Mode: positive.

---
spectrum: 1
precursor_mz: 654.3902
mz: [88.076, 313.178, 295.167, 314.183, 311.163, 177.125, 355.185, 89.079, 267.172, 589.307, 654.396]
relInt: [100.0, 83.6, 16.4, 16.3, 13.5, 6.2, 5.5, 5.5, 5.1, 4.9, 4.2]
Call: Ion formula probably C38H56NO8+. It comes off at 663 s.
Peaks:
88.076 C4H10NO+
267.172 C19H23O+
295.167 C20H23O2+
311.163 C20H23O3+
313.178 C20H25O3+
355.185 C22H27O4+
654.396 precursor

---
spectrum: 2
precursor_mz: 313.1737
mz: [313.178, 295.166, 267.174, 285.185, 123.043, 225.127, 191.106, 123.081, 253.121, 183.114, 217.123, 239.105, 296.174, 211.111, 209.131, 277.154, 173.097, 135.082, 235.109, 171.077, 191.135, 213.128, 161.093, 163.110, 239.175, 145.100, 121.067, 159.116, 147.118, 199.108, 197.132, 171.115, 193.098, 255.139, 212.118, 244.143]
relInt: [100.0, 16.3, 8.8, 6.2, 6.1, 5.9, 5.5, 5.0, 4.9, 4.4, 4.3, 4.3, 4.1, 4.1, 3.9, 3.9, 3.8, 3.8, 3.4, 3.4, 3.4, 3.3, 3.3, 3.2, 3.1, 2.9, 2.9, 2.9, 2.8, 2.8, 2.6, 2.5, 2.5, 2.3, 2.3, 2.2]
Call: Precursor loses 2 H2O to 277.154, C2H2O3 to 239.175. It comes off at 672 s.

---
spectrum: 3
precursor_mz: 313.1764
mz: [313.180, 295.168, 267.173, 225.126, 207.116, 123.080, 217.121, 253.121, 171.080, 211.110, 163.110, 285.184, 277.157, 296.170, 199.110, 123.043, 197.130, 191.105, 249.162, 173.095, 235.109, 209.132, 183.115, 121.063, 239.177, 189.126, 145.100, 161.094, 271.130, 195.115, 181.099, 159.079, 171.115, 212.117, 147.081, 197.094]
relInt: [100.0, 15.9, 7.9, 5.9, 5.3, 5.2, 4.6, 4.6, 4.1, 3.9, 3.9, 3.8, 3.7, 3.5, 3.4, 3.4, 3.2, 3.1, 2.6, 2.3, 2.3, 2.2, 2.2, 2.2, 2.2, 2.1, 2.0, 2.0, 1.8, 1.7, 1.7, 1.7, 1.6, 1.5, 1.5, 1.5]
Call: Ion formula probably C20H25O3+. A better scan would help confirm this. It comes off at 660 s.
Peaks:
121.063 C8H9O+
123.043 C7H7O2+
123.080 C8H11O+
145.100 C11H13+
147.081 C10H11O+
159.079 C11H11O+
161.094 C11H13O+
163.110 C11H15O+
171.080 C12H11O+
171.115 C13H15+
173.095 C12H13O+
181.099 C14H13+
183.115 C14H15+
189.126 C13H17O+
191.105 C12H15O2+
195.115 C15H15+
197.094 C14H13O+
197.130 C15H17+
199.110 C14H15O+
207.116 C16H15+
209.132 C16H17+
211.110 C15H15O+
217.121 C14H17O2+ (loss of C6H8O)
225.126 C16H17O+ (loss of C4H8O2)
235.109 C17H15O+ (loss of C3H10O2)
239.177 C18H23+ (loss of C2H2O3)
249.162 C19H21+ (loss of CH2O2 + H2O)
253.121 C17H17O2+ (loss of C3H8O)
267.173 C19H23O+ (loss of CH2O2)
271.130 C17H19O3+ (loss of C3H6)
277.157 C20H21O+ (loss of 2 H2O)
285.184 C19H25O2+ (loss of CO)
295.168 C20H23O2+ (loss of H2O)
313.180 precursor

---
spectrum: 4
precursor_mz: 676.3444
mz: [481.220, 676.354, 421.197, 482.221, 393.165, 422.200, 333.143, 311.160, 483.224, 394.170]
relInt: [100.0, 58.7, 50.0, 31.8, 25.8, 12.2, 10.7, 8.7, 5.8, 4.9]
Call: Ion C39H50NO9+, likely [M+NH4]+ of C39H46O9; structure open. A better scan would help confirm this. It comes off at 677 s.
Peaks:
311.160 C20H23O3+
393.165 C24H25O5+
421.197 C26H29O5+
481.220 C28H33O7+
676.354 precursor

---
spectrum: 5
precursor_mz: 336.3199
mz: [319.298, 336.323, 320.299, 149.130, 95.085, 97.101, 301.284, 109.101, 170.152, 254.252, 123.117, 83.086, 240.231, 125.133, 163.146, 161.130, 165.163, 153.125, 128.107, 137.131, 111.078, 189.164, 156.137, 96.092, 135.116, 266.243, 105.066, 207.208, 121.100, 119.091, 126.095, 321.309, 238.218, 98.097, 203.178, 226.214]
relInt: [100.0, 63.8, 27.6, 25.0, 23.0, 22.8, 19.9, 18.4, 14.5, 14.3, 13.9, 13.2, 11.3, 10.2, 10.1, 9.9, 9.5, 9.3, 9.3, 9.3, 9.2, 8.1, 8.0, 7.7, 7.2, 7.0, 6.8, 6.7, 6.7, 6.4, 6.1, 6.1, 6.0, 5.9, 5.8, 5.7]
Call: Precursor loses H2O + NH3 to 301.284. Fragments with one fitting formula: 125.133 C9H17+, 98.097 C6H12N+, 97.101 C7H13+, 83.086 C6H11+. It comes off at 675 s.

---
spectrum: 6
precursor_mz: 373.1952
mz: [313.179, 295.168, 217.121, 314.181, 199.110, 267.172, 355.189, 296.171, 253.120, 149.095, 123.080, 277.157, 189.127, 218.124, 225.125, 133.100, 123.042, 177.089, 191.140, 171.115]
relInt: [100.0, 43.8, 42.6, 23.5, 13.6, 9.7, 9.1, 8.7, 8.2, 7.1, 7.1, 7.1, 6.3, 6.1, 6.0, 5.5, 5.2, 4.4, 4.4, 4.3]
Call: Candidate ion formulas, none certain: C17H29N2O7+ (100% of fragment height). It comes off at 658 s.

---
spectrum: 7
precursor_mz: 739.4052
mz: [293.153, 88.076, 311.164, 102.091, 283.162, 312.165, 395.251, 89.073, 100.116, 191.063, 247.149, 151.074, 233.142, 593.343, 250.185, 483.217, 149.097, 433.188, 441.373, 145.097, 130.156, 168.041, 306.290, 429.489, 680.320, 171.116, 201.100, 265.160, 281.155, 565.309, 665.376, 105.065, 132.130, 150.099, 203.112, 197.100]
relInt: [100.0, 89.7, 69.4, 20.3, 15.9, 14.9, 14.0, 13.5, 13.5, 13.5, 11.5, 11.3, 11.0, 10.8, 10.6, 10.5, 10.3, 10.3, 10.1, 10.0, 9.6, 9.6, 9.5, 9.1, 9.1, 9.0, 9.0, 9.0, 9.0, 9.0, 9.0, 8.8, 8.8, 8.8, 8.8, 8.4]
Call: Precursor loses C6H10O4 to 593.343. Fragments with one fitting formula: 88.076 C4H10NO+. It comes off at 671 s.

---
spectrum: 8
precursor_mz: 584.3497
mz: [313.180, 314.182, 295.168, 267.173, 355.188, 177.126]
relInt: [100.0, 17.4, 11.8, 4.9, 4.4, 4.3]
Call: Ion formula probably C32H51NNaO7+. This ion alone may not settle the call. It comes off at 661 s.

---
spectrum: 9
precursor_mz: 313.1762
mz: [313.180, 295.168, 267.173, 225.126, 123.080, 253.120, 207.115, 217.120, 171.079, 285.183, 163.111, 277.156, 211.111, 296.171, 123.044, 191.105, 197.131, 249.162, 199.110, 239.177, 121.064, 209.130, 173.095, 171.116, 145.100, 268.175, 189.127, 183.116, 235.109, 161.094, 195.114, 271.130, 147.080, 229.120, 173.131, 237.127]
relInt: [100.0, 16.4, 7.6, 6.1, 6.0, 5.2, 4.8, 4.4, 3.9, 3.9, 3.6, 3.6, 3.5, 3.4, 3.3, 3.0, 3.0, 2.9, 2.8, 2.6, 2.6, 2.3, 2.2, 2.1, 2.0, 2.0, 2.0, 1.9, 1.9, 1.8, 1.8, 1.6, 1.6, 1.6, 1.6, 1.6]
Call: Ion formula C20H25O3+; adduct and structure open. A better scan would help confirm this. It comes off at 658 s.
Peaks:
121.064 C8H9O+
123.044 C7H7O2+
123.080 C8H11O+
145.100 C11H13+
147.080 C10H11O+
161.094 C11H13O+
163.111 C11H15O+
171.079 C12H11O+
171.116 C13H15+
173.095 C12H13O+
173.131 C13H17+
183.116 C14H15+
189.127 C13H17O+
191.105 C12H15O2+
197.131 C15H17+
199.110 C14H15O+
207.115 C16H15+
209.130 C16H17+
211.111 C15H15O+
217.120 C14H17O2+ (loss of C6H8O)
225.126 C16H17O+ (loss of C4H8O2)
229.120 C15H17O2+ (loss of C5H8O)
235.109 C17H15O+ (loss of C3H10O2)
237.127 C17H17O+ (loss of C3H8O2)
239.177 C18H23+ (loss of C2H2O3)
249.162 C19H21+ (loss of CH2O2 + H2O)
253.120 C17H17O2+ (loss of C3H8O)
267.173 C19H23O+ (loss of CH2O2)
271.130 C17H19O3+ (loss of C3H6)
277.156 C20H21O+ (loss of 2 H2O)
285.183 C19H25O2+ (loss of CO)
295.168 C20H23O2+ (loss of H2O)
313.180 precursor

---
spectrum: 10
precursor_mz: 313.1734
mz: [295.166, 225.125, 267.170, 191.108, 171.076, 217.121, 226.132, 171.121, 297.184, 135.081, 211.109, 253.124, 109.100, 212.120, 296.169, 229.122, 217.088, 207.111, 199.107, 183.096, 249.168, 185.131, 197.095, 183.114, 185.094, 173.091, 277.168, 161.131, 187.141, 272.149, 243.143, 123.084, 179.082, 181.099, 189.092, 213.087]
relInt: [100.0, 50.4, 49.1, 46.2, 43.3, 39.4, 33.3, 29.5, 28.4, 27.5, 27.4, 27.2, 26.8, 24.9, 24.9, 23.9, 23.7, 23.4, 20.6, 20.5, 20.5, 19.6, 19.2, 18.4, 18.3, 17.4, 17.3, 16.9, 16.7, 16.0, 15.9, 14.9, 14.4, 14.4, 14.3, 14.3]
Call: Candidate ion formulas, none certain: C15H25N2O5+ (82% of fragment height). The first would be C15H24N2O5 as [M+H]+. Assuming C15H25N2O5+: main product ions: 295.166 C15H23N2O4+, 272.149 C13H22NO5+, 267.170 C14H23N2O3+, 225.125 C11H17N2O3+, 217.121 C14H17O2+, 213.087 C9H13N2O4+, 211.109 C10H15N2O3+, 207.111 C11H15N2O2+, 199.107 C9H15N2O3+, 197.095 C14H13O+, 191.108 C12H15O2+, 189.092 C12H13O2+, 185.131 C14H17+, 185.094 C13H13O+, 183.114 C9H15N2O2+, 183.096 C5H15N2O5+, 181.099 C14H13+, 179.082 C9H11N2O2+, 173.091 C7H13N2O3+, 171.076 C7H11N2O3+, 161.131 C12H17+, 135.081 C9H11O+, 109.100 C8H13+. Precursor loses CH2O2 to 267.170. It comes off at 685 s.

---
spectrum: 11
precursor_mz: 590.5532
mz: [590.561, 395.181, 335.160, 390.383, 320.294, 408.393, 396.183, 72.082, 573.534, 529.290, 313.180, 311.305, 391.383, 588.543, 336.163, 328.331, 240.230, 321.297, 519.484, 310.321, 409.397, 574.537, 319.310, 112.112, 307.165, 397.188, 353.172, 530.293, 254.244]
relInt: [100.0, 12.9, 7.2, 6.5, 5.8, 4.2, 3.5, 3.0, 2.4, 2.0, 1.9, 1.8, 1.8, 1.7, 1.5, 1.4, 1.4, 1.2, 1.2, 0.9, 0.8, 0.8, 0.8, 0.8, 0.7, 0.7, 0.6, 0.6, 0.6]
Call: Fragments with one fitting formula: 112.112 C7H14N+, 72.082 C4H10N+. It comes off at 666 s.

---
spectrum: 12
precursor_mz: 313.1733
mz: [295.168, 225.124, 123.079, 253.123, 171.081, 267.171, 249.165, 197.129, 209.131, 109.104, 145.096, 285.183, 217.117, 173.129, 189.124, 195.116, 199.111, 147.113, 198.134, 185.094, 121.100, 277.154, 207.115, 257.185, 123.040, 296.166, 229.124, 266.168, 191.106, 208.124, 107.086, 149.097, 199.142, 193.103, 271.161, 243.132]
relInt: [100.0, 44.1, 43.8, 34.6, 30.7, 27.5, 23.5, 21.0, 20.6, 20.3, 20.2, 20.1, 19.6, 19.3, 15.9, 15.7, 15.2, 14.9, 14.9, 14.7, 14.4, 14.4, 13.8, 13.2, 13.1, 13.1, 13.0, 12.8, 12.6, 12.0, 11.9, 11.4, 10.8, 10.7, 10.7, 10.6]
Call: Candidate ion formulas, none certain: C15H25N2O5+ (76% of fragment height). Precursor loses 2 H2O to 277.154, C2H2O to 271.161. It comes off at 673 s.

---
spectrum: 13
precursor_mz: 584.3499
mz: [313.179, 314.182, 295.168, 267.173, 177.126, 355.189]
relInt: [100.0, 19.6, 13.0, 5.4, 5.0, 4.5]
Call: Ion formula probably C32H51NNaO7+. This ion alone may not settle the call. It comes off at 659 s.

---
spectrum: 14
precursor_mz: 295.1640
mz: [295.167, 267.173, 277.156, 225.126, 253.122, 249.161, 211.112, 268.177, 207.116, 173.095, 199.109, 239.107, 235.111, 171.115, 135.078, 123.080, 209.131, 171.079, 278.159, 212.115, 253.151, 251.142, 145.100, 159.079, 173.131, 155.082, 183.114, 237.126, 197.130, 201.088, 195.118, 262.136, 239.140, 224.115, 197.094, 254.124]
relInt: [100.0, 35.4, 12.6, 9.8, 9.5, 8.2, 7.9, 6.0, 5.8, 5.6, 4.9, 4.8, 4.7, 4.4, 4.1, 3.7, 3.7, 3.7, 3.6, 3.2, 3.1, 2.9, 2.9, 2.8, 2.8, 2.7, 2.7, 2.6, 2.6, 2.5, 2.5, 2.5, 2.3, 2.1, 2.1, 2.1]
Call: Candidate ion formulas, none certain: C13H28O5P+ (70% of fragment height). It comes off at 662 s.

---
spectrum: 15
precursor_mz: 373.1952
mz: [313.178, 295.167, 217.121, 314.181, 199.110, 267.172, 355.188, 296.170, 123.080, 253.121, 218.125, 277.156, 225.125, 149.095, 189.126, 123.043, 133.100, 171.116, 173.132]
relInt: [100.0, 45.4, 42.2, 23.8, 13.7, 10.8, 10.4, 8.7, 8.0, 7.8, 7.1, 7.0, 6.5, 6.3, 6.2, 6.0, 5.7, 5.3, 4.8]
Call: Ion formula probably C22H29O5+. It comes off at 660 s.
Peaks:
123.043 C7H7O2+
123.080 C8H11O+
133.100 C10H13+
149.095 C10H13O+
171.116 C13H15+
173.132 C13H17+
189.126 C13H17O+
199.110 C14H15O+
217.121 C14H17O2+
225.125 C16H17O+
253.121 C17H17O2+
267.172 C19H23O+
277.156 C20H21O+ (loss of C2H8O4)
295.167 C20H23O2+ (loss of C2H6O3)
313.178 C20H25O3+ (loss of C2H4O2)
355.188 C22H27O4+ (loss of H2O)

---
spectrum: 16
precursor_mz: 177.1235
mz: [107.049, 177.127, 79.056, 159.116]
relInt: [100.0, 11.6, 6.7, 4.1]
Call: Candidate ion formulas, none certain: C7H17N2O3+ (19% of fragment height). It comes off at 657 s.

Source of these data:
Sample origin: Euphorbia lathyris
Instrument: Maxis II q-TOF
Preparation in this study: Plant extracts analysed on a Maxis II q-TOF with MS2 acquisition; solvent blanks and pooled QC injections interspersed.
This injection: material: stem
Title: Various plant parts
